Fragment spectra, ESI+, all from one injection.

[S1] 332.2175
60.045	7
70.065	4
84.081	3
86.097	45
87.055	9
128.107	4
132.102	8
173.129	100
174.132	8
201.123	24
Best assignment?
[M+H]+ of C15H29N3O5; a weak lead is Ser-Ile-Leu, CCC(C)C(NC(=O)C(N)CO)C(=O)NC(CC(C)C)C(=O)O or something close to it. Likely class: Carboxylic acids and derivatives. (p = 0.51). Eluted at 132 s.
Fragment ions: m/z 60.045 C2H6NO+; m/z 70.065 C4H8N+; m/z 86.097 C5H12N+; m/z 87.055 C3H7N2O+; m/z 128.107 C7H14NO+; m/z 132.102 C6H14NO2+; m/z 173.129 C8H17N2O2+; m/z 201.123 C9H17N2O3+
Candidates for C15H29N3O5 [M+H]+, with the chance of each: 0.16 Ser-Ile-Ile, CCC(C)C(NC(=O)C(NC(=O)C(N)CO)C(C)CC)C(=O)O; 0.10 Ser-Ile-Leu, CCC(C)C(NC(=O)C(N)CO)C(=O)NC(CC(C)C)C(=O)O; 0.04 Ser-Leu-Leu, CC(C)CC(NC(=O)C(CC(C)C)NC(=O)C(N)CO)C(=O)O; 0.04 Ser-Leu-Ile, CCC(C)C(NC(=O)C(CC(C)C)NC(=O)C(N)CO)C(=O)O; 0.66 other

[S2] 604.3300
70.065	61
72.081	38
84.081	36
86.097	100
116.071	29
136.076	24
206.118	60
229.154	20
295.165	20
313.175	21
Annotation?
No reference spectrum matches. Formula: undetermined. Small ions: 116.071 C5H10NO2+, 86.097 C5H12N+, 84.081 C5H10N+, 72.081 C4H10N+, 70.065 C4H8N+. Commonly read as 86.097 (leucine or isoleucine immonium), 84.081 (lysine or pipecolate immonium), 70.065 (proline immonium), though other structures fit. Eluted at 135 s.

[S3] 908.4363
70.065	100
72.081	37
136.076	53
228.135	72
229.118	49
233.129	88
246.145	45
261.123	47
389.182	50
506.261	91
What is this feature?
Best ion formula, uncertain: C40H62N9O15+. (p = 0.57). Eluted at 135 s.
Fragment ions: m/z 70.065 C4H8N+; m/z 72.081 C4H10N+; m/z 136.076 C8H10NO+; m/z 228.135 C10H18N3O3+; m/z 233.129 C13H17N2O2+; m/z 261.123 C14H17N2O3+

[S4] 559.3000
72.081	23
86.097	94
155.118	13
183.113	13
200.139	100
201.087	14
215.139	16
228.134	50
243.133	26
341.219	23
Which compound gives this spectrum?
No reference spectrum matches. Formula: undetermined. Small ions: 86.097 C5H12N+, 72.081 C4H10N+. Commonly read as 86.097 (leucine or isoleucine immonium), though other structures fit. Eluted at 134 s.

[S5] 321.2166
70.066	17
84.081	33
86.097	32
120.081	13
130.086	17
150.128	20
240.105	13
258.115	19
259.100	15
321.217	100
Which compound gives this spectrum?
Best ion formula, uncertain: C18H29N2O3+. This scan alone may not settle the call. (p = 0.72). Eluted at 132 s.
Fragment ions: m/z 70.066 C4H8N+; m/z 84.081 C5H10N+; m/z 86.097 C5H12N+; m/z 120.081 C8H10N+; m/z 130.086 C6H12NO2+; m/z 150.128 C10H16N+; m/z 321.217 precursor

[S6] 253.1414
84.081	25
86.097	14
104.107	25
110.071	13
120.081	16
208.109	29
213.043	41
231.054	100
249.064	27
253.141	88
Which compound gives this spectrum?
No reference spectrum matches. Formula: undetermined. Small ions: 120.081 C8H10N+, 104.107 C5H14NO+, 86.097 C5H12N+, 84.081 C5H10N+. Commonly read as 120.081 (phenylalanine immonium), 104.107 (choline), 84.081 (lysine or pipecolate immonium), though other structures fit. Eluted at 134 s.

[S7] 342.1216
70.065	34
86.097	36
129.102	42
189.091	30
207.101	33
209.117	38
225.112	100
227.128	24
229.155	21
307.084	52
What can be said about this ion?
Best ion formula, uncertain: C12H24NO8S+. Some main peaks are unassigned, so the spectrum may be mixed. Eluted at 133 s.

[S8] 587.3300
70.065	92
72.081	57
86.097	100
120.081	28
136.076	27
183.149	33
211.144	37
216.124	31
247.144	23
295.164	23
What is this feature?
Best ion formula, uncertain: C27H47N4O10+. Another ion of the same compound would help confirm this. (p = 0.74). Eluted at 135 s.
Fragment ions: m/z 70.065 C4H8N+; m/z 72.081 C4H10N+; m/z 86.097 C5H12N+; m/z 120.081 C8H10N+; m/z 136.076 C8H10NO+; m/z 183.149 C10H19N2O+; m/z 211.144 C11H19N2O2+; m/z 216.124 C10H18NO4+; m/z 247.144 C14H19N2O2+; m/z 295.164 C15H23N2O4+

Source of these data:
Organism or sample type: Mus musculus
Instrument: Q Exactive
Study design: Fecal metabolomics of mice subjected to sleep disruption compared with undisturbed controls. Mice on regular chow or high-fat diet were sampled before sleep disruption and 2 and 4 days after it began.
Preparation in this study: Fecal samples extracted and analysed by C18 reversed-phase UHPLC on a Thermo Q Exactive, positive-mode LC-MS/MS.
Latitude and longitude as deposited: 42.06 N, 87.67 W
Strain: C57BL/6N
Time: day 2 of sleep disruption
Treatment: control (no sleep disruption)
Material: feces
Method: C18 RP UHPLC, Q Exactive, positive mode
Medium: regular chow diet
Dataset: ONR MouseStudy
MassIVE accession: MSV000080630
